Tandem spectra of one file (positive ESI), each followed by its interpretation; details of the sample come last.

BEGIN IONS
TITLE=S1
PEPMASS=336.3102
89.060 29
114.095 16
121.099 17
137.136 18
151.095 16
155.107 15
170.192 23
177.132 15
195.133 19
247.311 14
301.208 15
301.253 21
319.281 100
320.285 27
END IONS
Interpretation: Low-mass fragments fit 89.060 C4H9O2+. Observed at 368 s.

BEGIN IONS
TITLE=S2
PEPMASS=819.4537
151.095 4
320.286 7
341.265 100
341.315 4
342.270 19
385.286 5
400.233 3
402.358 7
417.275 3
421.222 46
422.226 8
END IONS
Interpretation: Tentative composition C36H76NaO14S2+. Observed at 369 s.
Peak assignments: 341.265 C18H38NaO4+
Ranked candidates for C18H38O7S [2M+Na]+: 2-[2-(2-dodecoxyethoxy)ethoxy]ethyl hydrogen sulfate, CCCCCCCCCCCCOCCOCCOCCOS(=O)(=O)O 0.30; none of these 0.70

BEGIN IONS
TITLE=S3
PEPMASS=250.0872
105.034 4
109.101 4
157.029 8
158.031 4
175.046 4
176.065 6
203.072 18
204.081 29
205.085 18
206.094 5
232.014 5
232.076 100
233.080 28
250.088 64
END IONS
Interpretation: Losses from the precursor: H2O to 232.076, CH2O2 to 204.081. Candidate ion formulas, none certain: C16H12NO2+ (score 0.95, explains 41%). If right, neutral C16H11NO2, [M+H]+. If C16H12NO2+: fragment formulas: 232.076 C16H10NO+, 204.081 C15H10N+, 105.034 C7H5O+. Observed at 450 s.

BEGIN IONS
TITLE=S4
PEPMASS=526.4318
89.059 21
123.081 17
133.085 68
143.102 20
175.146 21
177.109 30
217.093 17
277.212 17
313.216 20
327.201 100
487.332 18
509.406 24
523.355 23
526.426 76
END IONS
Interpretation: Losses from the precursor: NH3 to 509.406. Low-mass fragments fit 89.059 C4H9O2+. Observed at 424 s.

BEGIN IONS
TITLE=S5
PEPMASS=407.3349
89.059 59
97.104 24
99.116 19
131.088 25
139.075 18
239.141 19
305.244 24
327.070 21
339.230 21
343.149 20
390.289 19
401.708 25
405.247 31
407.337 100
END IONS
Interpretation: Tentative composition C22H47O6+. A better scan would help confirm this. Some main peaks are unassigned, so the spectrum may be mixed. Observed at 379 s.

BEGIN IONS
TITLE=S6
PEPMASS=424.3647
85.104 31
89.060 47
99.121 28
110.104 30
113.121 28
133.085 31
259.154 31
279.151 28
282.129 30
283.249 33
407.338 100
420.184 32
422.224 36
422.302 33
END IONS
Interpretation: Tentative composition C22H50NO6+. Some main peaks are unassigned, so the spectrum may be mixed. Observed at 383 s.

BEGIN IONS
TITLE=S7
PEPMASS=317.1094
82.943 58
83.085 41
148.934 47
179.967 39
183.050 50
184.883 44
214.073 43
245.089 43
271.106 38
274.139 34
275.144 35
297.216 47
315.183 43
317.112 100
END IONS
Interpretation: Losses from the precursor: CH2O2 to 271.106. Low-mass fragments fit 83.085 C6H11+. Observed at 578 s.

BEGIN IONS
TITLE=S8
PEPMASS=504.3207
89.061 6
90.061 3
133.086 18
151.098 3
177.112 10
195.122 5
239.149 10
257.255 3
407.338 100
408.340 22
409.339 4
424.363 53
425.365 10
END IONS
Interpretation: [M+NH4]+ of C22H46O9S; a weak lead is C12-alkyl-5-ethoxy-sulfate, CCCCCCCCCCCCOCCOCCOCCOCCOCCOS(=O)(=O)O or something close to it. Observed at 381 s.
Peak assignments: 89.061 C4H9O2+; 133.086 C6H13O3+; 177.112 C8H17O4+; 407.338 C22H47O6+ loss of H3NO3S
Ranked candidates for C22H46O9S [M+NH4]+: C12-alkyl-5-ethoxy-sulfate, CCCCCCCCCCCCOCCOCCOCCOCCOCCOS(=O)(=O)O 0.61; none of these 0.39

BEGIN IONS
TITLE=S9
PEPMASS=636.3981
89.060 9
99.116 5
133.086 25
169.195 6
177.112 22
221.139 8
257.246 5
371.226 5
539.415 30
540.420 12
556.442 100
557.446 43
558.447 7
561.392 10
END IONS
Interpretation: Tentative composition C28H62NO12S+. Observed at 391 s.

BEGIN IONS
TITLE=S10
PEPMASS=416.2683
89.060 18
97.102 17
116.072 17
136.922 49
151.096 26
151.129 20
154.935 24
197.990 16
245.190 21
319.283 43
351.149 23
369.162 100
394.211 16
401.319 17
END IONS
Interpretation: Low-mass fragments fit 116.072 C5H10NO2+, 97.102 C7H13+, 89.060 C4H9O2+. Observed at 371 s.

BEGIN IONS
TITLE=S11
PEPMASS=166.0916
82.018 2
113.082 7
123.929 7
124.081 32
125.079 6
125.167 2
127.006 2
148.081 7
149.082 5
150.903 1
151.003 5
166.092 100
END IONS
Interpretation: Losses from the precursor: H2O to 148.081, C2H2O to 124.081. Observed at 532 s.

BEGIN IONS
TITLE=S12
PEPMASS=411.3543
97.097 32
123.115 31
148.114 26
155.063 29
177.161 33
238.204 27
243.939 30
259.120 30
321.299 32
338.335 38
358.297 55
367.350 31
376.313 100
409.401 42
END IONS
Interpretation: Low-mass fragments fit 148.114 C10H14N+. Observed at 575 s.

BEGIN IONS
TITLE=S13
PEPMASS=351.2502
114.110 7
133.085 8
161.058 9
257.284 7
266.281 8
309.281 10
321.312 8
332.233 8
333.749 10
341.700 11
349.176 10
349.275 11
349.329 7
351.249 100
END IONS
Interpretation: Ion formula C19H36NaO4+; adduct and structure open. This ion alone may not settle the call. Observed at 417 s.

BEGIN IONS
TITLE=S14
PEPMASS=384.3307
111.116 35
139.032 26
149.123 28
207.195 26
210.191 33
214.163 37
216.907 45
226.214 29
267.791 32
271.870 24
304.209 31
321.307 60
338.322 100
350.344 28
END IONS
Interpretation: Losses from the precursor: H2S to 350.344. Low-mass fragments fit 111.116 C8H15+. Observed at 539 s.

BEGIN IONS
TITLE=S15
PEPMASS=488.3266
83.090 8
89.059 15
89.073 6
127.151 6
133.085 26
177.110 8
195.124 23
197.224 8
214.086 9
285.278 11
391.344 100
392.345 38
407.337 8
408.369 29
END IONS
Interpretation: Losses from the precursor: SO3 to 408.369. Low-mass fragments fit 89.059 C4H9O2+. Observed at 436 s.

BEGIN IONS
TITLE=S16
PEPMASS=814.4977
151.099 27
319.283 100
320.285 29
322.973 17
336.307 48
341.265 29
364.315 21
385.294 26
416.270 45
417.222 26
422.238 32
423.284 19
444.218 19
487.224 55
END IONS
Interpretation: Tentative composition C36H80NO14S2+. This ion alone may not settle the call. Observed at 369 s.
Peak assignments: 319.283 C18H39O4+; 416.270 C22H42NO2S2+

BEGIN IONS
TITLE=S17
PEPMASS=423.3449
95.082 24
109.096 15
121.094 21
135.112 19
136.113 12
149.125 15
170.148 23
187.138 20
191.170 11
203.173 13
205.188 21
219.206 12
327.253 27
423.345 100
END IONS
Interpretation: Low-mass fragments fit 136.113 C9H14N+, 135.112 C5H15N2O2+. Observed at 516 s.

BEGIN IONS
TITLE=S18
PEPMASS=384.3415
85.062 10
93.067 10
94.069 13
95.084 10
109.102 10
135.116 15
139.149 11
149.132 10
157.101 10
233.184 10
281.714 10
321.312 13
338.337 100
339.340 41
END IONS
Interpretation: Losses from the precursor: CH2O2 to 338.337. Low-mass fragments fit 139.149 C10H19+, 109.102 C8H13+. Observed at 480 s.

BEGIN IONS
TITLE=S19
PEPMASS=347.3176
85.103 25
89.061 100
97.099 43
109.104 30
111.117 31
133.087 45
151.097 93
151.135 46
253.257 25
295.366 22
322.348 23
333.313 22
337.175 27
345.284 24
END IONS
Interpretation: C20H43O4+; most likely C20H42O4 as [M+H]+. No structure assigned. Some main peaks are unassigned, so the spectrum may be mixed. Observed at 456 s.

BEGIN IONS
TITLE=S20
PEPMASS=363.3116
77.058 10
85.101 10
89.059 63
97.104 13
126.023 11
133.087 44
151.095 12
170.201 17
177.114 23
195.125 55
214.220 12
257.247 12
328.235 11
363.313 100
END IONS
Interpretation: [M+H]+ of C20H42O5; a weak lead is 3,6,9,12-Tetraoxatetracosan-1-ol, CCCCCCCCCCCCOCCOCCOCCOCCO or something close to it. Observed at 372 s.

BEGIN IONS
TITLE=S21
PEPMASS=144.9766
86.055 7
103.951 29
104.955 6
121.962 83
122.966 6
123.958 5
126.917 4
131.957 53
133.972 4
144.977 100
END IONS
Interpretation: Reads as inorganic or metal-containing ion. Observed at 548 s.

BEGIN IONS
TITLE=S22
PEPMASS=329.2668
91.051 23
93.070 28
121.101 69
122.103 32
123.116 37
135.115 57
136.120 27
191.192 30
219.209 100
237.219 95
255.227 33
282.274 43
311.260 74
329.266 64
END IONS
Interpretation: Tentative composition C19H37O4+. A better scan would help confirm this. Observed at 416 s.

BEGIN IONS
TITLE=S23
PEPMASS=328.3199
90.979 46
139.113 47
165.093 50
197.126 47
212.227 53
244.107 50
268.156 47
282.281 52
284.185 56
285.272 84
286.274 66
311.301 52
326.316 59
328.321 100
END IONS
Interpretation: Ion formula C20H42NO2+; adduct and structure open. A better scan would help confirm this. Some main peaks are unassigned, so the spectrum may be mixed. Observed at 460 s.

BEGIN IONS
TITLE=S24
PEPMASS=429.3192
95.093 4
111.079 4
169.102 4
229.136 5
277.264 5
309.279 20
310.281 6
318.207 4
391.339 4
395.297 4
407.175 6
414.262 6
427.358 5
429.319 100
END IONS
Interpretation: Tentative composition C22H46NaO6+. This ion alone may not settle the call. Observed at 386 s.

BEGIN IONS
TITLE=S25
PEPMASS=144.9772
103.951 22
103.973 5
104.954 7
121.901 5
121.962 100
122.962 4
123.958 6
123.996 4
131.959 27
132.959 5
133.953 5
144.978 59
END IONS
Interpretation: Reads as inorganic or metal-containing ion. A better scan would help confirm this. Observed at 587 s.

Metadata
Organism or sample type: Homo sapiens
Acquired on: maXis
Preparation in this study: Skin swabs extracted; C18 reversed-phase LC-MS/MS, positive mode, maXis qTOF.
Material: skin swab
Method: C18 reversed-phase, positive mode, maXis
Study: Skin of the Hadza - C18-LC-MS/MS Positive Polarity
Tags: food, honey, plants, environment
